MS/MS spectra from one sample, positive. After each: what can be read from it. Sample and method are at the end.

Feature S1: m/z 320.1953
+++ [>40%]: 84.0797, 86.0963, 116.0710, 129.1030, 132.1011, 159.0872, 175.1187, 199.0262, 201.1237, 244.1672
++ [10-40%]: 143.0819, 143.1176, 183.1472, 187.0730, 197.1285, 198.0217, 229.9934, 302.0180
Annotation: Fragments with one fitting formula: 116.0710 C5H10NO2+, 86.0963 C5H12N+. Elutes at 1.7 min.

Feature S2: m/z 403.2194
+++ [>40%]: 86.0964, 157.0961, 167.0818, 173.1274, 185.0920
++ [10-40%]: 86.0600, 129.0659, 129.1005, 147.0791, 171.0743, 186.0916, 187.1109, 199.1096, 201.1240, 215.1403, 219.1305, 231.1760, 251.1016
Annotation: Fragments with one fitting formula: 129.0659 C5H9N2O2+, 86.0964 C5H12N+, 86.0600 C4H8NO+. Elutes at 1.7 min.

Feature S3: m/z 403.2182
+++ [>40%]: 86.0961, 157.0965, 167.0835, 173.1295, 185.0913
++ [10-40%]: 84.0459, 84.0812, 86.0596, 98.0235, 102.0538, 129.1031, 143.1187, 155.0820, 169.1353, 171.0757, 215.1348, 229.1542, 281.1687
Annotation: Ion formula probably C17H31N4O7+. Elutes at 1.8 min.
Fragment ions: 84.0812 = C5H10N+; 86.0596 = C4H8NO+; 86.0961 = C5H12N+; 98.0235 = C4H4NO2+; 129.1031 = C6H13N2O+; 155.0820 = C7H11N2O2+; 157.0965 = C7H13N2O2+; 171.0757 = C7H11N2O3+; 185.0913 = C8H13N2O3+; 229.1542 = C11H21N2O3+

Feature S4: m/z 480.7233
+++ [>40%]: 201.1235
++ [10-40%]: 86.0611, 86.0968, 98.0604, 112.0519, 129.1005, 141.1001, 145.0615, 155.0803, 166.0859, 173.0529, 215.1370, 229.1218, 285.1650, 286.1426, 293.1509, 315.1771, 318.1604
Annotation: Fragments with one fitting formula: 98.0604 C5H8NO+, 86.0968 C5H12N+. Elutes at 1.8 min.

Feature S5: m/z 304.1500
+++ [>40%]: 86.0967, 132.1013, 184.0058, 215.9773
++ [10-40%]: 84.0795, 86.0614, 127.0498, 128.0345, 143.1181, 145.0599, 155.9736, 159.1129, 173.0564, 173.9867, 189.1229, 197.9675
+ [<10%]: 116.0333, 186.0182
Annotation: Ion formula probably C12H22N3O6+. Elutes at 1.9 min.
Fragment ions: 86.0967 = C5H12N+; 116.0333 = C4H6NO3+; 127.0498 = C5H7N2O2+; 128.0345 = C5H6NO3+; 132.1013 = C6H14NO2+; 143.1181 = C7H15N2O+; 145.0599 = C5H9N2O3+; 159.1129 = C7H15N2O2+; 173.0564 = C6H9N2O4+; 189.1229 = C8H17N2O3+
Possible structures for C12H21N3O6 [M+H]+ (probability): 0.16 Asp-Gly-Leu, CC(C)CC(NC(=O)CNC(=O)C(N)CC(=O)O)C(=O)O; 0.11 Asp-Gly-Ile, CCC(C)C(NC(=O)CNC(=O)C(N)CC(=O)O)C(=O)O; 0.07 Gly-Asp-Ile, CCC(C)C(NC(=O)C(CC(=O)O)NC(=O)CN)C(=O)O; 0.05 Leu-Gly-Asp, CC(C)CC(N)C(=O)NCC(=O)NC(CC(=O)O)C(=O)O; 0.05 Gly-Asp-Leu, CC(C)CC(NC(=O)C(CC(=O)O)NC(=O)CN)C(=O)O; 0.56 none of these

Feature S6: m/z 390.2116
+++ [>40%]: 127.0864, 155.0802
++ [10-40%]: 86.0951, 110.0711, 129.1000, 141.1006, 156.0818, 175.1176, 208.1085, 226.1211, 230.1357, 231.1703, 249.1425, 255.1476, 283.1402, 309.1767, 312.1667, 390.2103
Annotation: Fragments with one fitting formula: 127.0864 C6H11N2O+, 110.0711 C5H8N3+. Elutes at 1.9 min.

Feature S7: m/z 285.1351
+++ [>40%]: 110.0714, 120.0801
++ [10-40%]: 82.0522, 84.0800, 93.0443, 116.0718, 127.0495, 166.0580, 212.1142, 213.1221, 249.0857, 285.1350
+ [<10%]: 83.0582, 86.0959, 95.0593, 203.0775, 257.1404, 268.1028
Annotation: [M+H]+ of C15H16N4O2; a weak lead is CYCLO(-HIS-PHE), O=C1NC(Cc2cnc[nH]2)C(=O)NC1Cc1ccccc1 or something close to it. Elutes at 2.0 min.
Fragment ions: 84.0800 = C5H10N+; 86.0959 = C5H12N+; 93.0443 = C5H5N2+; 95.0593 = C5H7N2+; 110.0714 = C5H8N3+; 120.0801 = C8H10N+; 127.0495 = C5H7N2O2+; 257.1404 = C14H17N4O+ (CO lost)
Possible structures for C15H16N4O2 [M+H]+ (probability): 0.40 CYCLO(-HIS-PHE), O=C1NC(Cc2cnc[nH]2)C(=O)NC1Cc1ccccc1; 0.60 none of these

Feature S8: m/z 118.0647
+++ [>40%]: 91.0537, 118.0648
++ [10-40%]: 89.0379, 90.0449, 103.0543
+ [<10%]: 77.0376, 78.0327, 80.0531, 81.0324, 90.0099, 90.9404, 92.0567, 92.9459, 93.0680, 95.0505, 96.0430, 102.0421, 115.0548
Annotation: Ion formula C8H8N+; adduct and structure open. A better scan would help confirm this. Elutes at 2.1 min.
Fragment ions: 89.0379 = C7H5+ (CH3N lost); 91.0537 = C7H7+ (HCN lost); 118.0648 = C8H8N+ (precursor)

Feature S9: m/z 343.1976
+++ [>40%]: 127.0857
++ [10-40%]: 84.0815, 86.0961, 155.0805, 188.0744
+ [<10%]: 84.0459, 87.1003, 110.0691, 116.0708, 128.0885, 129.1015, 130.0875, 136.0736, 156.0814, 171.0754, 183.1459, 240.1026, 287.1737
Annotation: Ion formula probably C15H27N4O5+. A better scan would help confirm this. Elutes at 2.1 min.
Fragment ions: 84.0815 = C5H10N+; 86.0961 = C5H12N+; 116.0708 = C5H10NO2+; 127.0857 = C6H11N2O+; 129.1015 = C6H13N2O+; 155.0805 = C7H11N2O2+; 171.0754 = C7H11N2O3+

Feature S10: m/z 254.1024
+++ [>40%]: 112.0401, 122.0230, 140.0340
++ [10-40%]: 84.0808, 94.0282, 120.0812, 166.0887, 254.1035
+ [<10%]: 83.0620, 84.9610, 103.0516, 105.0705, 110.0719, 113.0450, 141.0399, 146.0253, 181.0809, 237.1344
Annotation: C12H16NO5+; most likely C12H15NO5 as [M+H]+. No structure assigned. A better scan would help confirm this. Elutes at 2.2 min.
Fragment ions: 84.0808 = C5H10N+; 94.0282 = C5H4NO+; 105.0705 = C8H9+; 112.0401 = C5H6NO2+; 120.0812 = C8H10N+; 122.0230 = C6H4NO2+; 140.0340 = C6H6NO3+; 254.1035 = C12H16NO5+ (precursor)

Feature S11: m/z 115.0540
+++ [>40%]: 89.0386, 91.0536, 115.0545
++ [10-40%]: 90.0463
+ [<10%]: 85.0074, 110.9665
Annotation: Ion formula probably C9H7+. Elutes at 2.2 min.
Fragment ions: 89.0386 = C7H5+ (C2H2 lost); 90.0463 = C7H6+•; 115.0545 = C9H7+ (precursor)

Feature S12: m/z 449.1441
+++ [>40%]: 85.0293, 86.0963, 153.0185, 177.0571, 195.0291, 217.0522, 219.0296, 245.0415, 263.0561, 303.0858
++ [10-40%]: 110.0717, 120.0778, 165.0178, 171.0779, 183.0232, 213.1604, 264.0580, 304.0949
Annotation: Mass differences fit C6H10O4 to 303.0858. Fragments with one fitting formula: 86.0963 C5H12N+. Elutes at 2.9 min.

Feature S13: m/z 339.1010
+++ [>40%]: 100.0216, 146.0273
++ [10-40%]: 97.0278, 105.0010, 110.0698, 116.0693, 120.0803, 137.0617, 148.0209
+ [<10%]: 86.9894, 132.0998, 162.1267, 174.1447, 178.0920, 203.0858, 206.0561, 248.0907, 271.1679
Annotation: C15H19N2O5S+; most likely C15H18N2O5S as [M+H]+. No structure assigned. A better scan would help confirm this. Elutes at 3.0 min.
Fragment ions: 86.9894 = C3H3OS+; 97.0278 = C5H5O2+; 100.0216 = C4H6NS+; 105.0010 = C3H5O2S+; 120.0803 = C8H10N+; 146.0273 = C5H8NO2S+; 148.0209 = C8H6NS+; 162.1267 = C11H16N+; 248.0907 = C13H14NO4+ (C2H5NOS lost)

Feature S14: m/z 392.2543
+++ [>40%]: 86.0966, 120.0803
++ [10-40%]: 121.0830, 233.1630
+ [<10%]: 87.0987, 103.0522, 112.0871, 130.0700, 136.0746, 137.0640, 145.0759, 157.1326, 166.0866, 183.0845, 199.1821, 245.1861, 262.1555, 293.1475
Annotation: [M+H]+ of C21H33N3O4; a weak lead is Phe-Leu-Ile, CCC(C)C(NC(=O)C(CC(C)C)NC(=O)C(N)Cc1ccccc1)C(=O)O or something close to it. Likely class: Polypeptides. Elutes at 3.0 min.
Fragment ions: 86.0966 = C5H12N+; 120.0803 = C8H10N+

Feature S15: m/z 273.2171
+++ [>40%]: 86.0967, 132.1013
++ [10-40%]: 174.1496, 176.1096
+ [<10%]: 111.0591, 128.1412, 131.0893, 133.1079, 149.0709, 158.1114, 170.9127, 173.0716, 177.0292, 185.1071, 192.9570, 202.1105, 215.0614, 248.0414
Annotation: C14H29N2O3+; most likely C14H28N2O3 as [M+H]+. No structure assigned. Likely class: Carboxylic acids and derivatives. Elutes at 3.0 min.
Fragment ions: 86.0967 = C5H12N+; 132.1013 = C6H14NO2+; 174.1496 = C9H20NO2+ (C5H9NO lost)
Possible structures for C14H28N2O3 [M+H]+ (probability): 0.10 2-(heptylcarbamoylamino)-4-methylpentanoic acid, CCCCCCCNC(=O)NC(CC(C)C)C(=O)O; 0.09 2-(heptan-2-ylcarbamoylamino)-4-methylpentanoic acid, CCCCCC(C)NC(=O)NC(CC(C)C)C(=O)O; 0.81 none of these

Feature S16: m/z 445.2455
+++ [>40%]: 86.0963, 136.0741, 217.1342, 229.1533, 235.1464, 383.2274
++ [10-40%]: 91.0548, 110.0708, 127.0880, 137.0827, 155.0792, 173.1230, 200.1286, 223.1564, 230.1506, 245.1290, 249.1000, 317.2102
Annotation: Fragments with one fitting formula: 110.0708 C5H8N3+, 91.0548 C7H7+, 86.0963 C5H12N+. Elutes at 3.2 min.

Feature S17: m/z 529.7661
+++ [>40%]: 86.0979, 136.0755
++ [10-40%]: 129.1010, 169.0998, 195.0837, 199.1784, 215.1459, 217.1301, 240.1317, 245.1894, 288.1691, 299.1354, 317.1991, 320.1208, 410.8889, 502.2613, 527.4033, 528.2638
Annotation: Fragments with one fitting formula: 136.0755 C8H10NO+. Elutes at 3.2 min.

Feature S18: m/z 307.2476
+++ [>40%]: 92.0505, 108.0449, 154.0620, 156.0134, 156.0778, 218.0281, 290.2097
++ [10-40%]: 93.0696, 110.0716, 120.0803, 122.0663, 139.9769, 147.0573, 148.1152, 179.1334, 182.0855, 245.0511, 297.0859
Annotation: Fragments with one fitting formula: 120.0803 C8H10N+, 93.0696 C7H9+. Elutes at 3.4 min.

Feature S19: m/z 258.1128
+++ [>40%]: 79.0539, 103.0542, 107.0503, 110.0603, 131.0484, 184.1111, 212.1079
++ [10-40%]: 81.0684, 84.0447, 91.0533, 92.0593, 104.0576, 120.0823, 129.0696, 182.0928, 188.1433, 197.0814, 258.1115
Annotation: C15H16NO3+; most likely C15H15NO3 as [M+H]+. No structure assigned. Elutes at 3.4 min.
Fragment ions: 79.0539 = C6H7+; 84.0447 = C4H6NO+; 91.0533 = C7H7+; 103.0542 = C8H7+; 110.0603 = C6H8NO+; 129.0696 = C10H9+; 131.0484 = C9H7O+; 184.1111 = C13H14N+ (C2H2O3 lost); 258.1115 = C15H16NO3+ (precursor)
Possible structures for C15H15NO3 [M+H]+ (probability): 0.08 3-(3-methyl-2-oxo-1-pyridinyl)-2-phenylpropanoic acid, Cc1cccn(CC(C(=O)O)c2ccccc2)c1=O; 0.04 3-(4-methyl-2-oxo-1-pyridinyl)-2-phenylpropanoic acid, Cc1ccn(CC(C(=O)O)c2ccccc2)c(=O)c1; 0.88 none of these

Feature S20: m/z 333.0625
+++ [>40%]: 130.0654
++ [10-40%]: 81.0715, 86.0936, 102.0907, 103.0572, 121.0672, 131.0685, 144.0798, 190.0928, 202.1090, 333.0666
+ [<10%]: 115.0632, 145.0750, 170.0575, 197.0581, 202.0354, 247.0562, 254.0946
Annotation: [M+Na]+ of C12H14N4O4S; probably Sulfadimethoxine, COc1cc(NS(=O)(=O)c2ccc(N)cc2)nc(OC)n1 or a near isomer. This ion alone may not settle the call. Elutes at 3.4 min.
Fragment ions: 103.0572 = C5H11S+; 130.0654 = C9H8N+; 144.0798 = C10H10N+; 145.0750 = C9H9N2+; 170.0575 = C9H9NNaO+

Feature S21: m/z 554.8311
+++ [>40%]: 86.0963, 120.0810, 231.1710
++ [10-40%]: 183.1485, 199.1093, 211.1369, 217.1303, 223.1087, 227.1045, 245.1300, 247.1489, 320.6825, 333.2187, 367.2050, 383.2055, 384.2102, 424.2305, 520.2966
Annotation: Fragments with one fitting formula: 120.0810 C8H10N+, 86.0963 C5H12N+. Elutes at 3.5 min.

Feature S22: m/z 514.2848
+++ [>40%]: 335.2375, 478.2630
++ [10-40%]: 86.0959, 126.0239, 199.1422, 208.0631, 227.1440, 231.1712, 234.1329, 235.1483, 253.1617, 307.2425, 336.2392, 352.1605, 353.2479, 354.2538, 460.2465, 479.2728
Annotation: Ion formula probably C26H44NO7S+. Likely class: Steroids and steroid derivatives. Elutes at 3.6 min.
Fragment ions: 86.0959 = C5H12N+; 208.0631 = C7H14NO4S+; 234.1329 = C10H20NO5+; 235.1483 = C18H19+; 253.1617 = C15H25OS+; 307.2425 = C23H31+; 335.2375 = C24H31O+; 353.2479 = C24H33O2+; 354.2538 = C24H34O2+•; 460.2465 = C23H40O7S+•; 478.2630 = C26H40NO5S+ (2 H2O lost)
Possible structures for C26H43NO7S [M+H]+ (probability): 0.49 7-oxo-taurodeoxycholate, CC(CCC(=O)NCCS(=O)(=O)O)C1CCC2C3C(=O)CC4CC(O)CCC4(C)C3CC(O)C12C; 0.51 none of these

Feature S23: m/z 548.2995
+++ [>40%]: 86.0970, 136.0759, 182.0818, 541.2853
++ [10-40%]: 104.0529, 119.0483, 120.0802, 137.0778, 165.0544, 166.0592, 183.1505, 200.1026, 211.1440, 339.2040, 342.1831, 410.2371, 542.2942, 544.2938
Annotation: Fragments with one fitting formula: 136.0759 C8H10NO+, 120.0802 C8H10N+, 86.0970 C5H12N+. Elutes at 3.7 min.

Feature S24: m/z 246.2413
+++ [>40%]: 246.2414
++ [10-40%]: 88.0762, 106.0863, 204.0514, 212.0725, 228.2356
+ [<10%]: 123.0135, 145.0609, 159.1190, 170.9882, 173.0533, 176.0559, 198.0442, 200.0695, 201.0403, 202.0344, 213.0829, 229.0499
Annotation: Ion formula C14H32NO2+; adduct and structure open. A better scan would help confirm this. Elutes at 3.7 min.

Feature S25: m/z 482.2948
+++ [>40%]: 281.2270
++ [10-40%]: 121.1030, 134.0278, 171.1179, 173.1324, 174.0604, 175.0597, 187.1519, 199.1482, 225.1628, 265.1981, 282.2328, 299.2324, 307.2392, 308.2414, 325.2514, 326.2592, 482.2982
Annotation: Fragments with one fitting formula: 173.1324 C13H17+. Elutes at 3.8 min.

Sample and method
MS platform: maXis
Extract: methanol
Run type: medium control
Method: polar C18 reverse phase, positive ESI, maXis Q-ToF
Time: 72 h anaerobic incubation
Data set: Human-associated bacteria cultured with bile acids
